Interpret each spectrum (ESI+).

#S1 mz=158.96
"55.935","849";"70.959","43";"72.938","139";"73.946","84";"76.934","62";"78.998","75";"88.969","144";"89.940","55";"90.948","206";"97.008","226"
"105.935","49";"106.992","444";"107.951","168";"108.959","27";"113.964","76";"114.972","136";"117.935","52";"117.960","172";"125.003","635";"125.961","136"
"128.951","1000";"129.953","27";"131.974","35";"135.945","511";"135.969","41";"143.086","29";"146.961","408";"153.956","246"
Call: Reads as inorganic or metal-containing ion. Retention 3.0 min.

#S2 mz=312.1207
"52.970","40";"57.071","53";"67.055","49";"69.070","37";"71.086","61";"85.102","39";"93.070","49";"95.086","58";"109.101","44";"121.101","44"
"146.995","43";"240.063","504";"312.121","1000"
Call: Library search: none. Formula: undetermined. By mass alone: 109.101 C8H13+, 95.086 C7H11+, 93.070 C7H9+, 85.102 C6H13+, 71.086 C5H11+, 69.070 C5H9+. Retention 3.0 min.

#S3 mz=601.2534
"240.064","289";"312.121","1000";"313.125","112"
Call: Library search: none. Formula: undetermined. Retention 3.0 min.

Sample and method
Sample origin: Euphorbiaceae
MS platform: Q-Exactive Plus
Preparation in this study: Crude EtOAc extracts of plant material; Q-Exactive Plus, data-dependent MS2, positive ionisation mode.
Material: plant crude extract
Extract: ethyl acetate
Setting: New Caledonia
Method: Q-Exactive Plus, ddMS2, positive mode
Dataset: New Caledonian Euphorbiaceae part1
